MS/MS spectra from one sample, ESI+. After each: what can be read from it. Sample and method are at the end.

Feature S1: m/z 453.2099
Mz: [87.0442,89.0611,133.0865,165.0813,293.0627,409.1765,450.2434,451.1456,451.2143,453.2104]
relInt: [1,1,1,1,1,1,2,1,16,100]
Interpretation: Fragments with one fitting formula: 133.0865 C6H13O3+, 87.0442 C4H7O2+. Observed at 0.6 min.

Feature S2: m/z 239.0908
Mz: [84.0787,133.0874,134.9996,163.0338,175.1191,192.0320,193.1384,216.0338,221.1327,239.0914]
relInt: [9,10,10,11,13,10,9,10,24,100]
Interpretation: Tentative composition C10H16NaO5+. This scan alone may not settle the call. Observed at 1.6 min.

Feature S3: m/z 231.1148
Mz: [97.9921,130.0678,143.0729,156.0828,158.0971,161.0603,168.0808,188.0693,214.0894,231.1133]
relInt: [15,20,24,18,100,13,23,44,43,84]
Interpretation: Mass differences fit NH3 to 214.0894, C2H5NO2 to 156.0828. Fragments with one fitting formula: 158.0971 C11H12N+. Observed at 1.3 min.

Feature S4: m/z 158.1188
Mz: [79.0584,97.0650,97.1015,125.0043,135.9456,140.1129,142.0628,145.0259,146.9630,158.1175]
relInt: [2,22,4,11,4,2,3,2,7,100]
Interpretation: Tentative composition C8H16NO2+. This scan alone may not settle the call. Observed at 0.9 min.
Peak formulas, by exact mass: 97.0650 = C6H9O+ (loss of C2H7NO); 97.1015 = C7H13+ (loss of CH3NO2); 158.1175 = C8H16NO2+ precursor

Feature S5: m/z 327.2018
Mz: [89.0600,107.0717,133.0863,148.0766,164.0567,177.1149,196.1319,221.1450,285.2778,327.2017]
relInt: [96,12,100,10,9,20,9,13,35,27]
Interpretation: [M+H]+ of C14H30O8; best candidate, uncertain: heptaethylene glycol, OCCOCCOCCOCCOCCOCCOCCO. Likely class: Organooxygen compounds. Observed at 0.7 min.
Possible structures for C14H30O8 [M+H]+ (probability): 58% heptaethylene glycol, OCCOCCOCCOCCOCCOCCOCCO; 42% none of these
Peak formulas, by exact mass: 89.0600 = C4H9O2+; 107.0717 = C4H11O3+; 133.0863 = C6H13O3+ (loss of C8H18O5); 327.2017 = C14H31O8+ precursor

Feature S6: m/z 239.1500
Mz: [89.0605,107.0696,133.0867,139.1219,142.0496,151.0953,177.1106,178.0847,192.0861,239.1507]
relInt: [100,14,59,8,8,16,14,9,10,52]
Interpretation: [M+H]+ of C10H22O6; probably pentaethylene glycol, OCCOCCOCCOCCOCCO or a near isomer. Observed at 0.5 min.
Possible structures for C10H22O6 [M+H]+ (probability): 43% pentaethylene glycol, OCCOCCOCCOCCOCCO; 57% none of these
Peak formulas, by exact mass: 89.0605 = C4H9O2+ (loss of C6H14O4); 133.0867 = C6H13O3+ (loss of C4H10O3); 239.1507 = C10H23O6+ precursor

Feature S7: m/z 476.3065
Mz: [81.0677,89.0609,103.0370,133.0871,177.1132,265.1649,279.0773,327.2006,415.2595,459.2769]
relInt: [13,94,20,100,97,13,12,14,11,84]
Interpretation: Likely decaethylene glycol, OCCOCCOCCOCCOCCOCCOCCOCCOCCOCCO (C20H42O11, [M+NH4]+). Observed at 0.9 min.
Possible structures for C20H42O11 [M+NH4]+ (probability): 83% decaethylene glycol, OCCOCCOCCOCCOCCOCCOCCOCCOCCOCCO; 17% none of these
Peak formulas, by exact mass: 89.0609 = C4H9O2+; 133.0871 = C6H13O3+; 177.1132 = C8H17O4+

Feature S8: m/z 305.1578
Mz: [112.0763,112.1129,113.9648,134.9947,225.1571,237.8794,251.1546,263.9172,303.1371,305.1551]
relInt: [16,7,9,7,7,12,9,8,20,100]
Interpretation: Fragments with one fitting formula: 112.1129 C7H14N+, 112.0763 C6H10NO+. Observed at 1.0 min.

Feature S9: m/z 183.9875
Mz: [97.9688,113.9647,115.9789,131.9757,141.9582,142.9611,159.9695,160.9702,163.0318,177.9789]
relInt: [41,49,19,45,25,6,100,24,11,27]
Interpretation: Likely inorganic or metal-containing ion. Observed at 1.3 min.

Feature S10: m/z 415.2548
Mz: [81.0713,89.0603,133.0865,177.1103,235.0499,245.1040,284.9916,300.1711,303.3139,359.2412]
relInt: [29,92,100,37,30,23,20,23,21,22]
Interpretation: Likely Nonaethylene glycol, OCCOCCOCCOCCOCCOCCOCCOCCOCCO (C18H38O10, [M+H]+). Much of the strong signal is not assigned to this ion. Observed at 1.6 min.

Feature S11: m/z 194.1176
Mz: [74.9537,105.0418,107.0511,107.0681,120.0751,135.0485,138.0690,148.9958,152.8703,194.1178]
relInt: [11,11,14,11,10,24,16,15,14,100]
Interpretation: Tentative composition C11H16NO2+. This scan alone may not settle the call. Observed at 1.4 min.

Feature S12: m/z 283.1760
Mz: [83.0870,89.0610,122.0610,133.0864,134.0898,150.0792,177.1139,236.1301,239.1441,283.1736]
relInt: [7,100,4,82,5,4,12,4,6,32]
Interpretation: [M+H]+ of C12H26O7; best candidate, uncertain: Hexaethylene glycol, OCCOCCOCCOCCOCCOCCO. This scan alone may not settle the call. Observed at 0.7 min.
Possible structures for C12H26O7 [M+H]+ (probability): 54% Hexaethylene glycol, OCCOCCOCCOCCOCCOCCO; 46% none of these
Peak formulas, by exact mass: 83.0870 = C6H11+; 89.0610 = C4H9O2+ (loss of C8H18O5); 133.0864 = C6H13O3+ (loss of C6H14O4); 177.1139 = C8H17O4+ (loss of C4H10O3); 283.1736 = C12H27O7+ precursor

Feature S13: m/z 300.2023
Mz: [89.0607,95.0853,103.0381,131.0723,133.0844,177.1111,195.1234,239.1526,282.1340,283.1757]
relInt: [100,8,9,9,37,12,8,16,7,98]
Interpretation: Tentative composition C12H30NO7+. This ion alone may not settle the call. Observed at 0.8 min.

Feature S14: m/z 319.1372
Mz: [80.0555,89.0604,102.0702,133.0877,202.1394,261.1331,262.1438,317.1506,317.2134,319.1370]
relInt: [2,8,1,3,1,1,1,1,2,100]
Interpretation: Fragments with one fitting formula: 89.0604 C4H9O2+. Observed at 0.8 min.

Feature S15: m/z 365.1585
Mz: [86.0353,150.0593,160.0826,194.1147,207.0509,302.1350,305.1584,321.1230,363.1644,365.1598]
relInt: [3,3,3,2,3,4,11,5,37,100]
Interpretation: Tentative composition C14H30KO8+. This ion alone may not settle the call. Observed at 0.7 min.

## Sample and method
Organism: Homo sapiens
Mass spectrometer: maXis
Preparation in this study: Swab heads extracted with 90% ethanol, sonicated, dried and resuspended; RP-HPLC (Kinetex C18) with Bruker Impact HD qTOF, positive ESI, data-dependent MS/MS, 13 min gradient.
This injection: method: RP C18 LC-MS/MS positive, maXis qTOF; material: feces (swab extract); extract: 90% ethanol
Title: AMG 500 antibiotics 09222016
Accession: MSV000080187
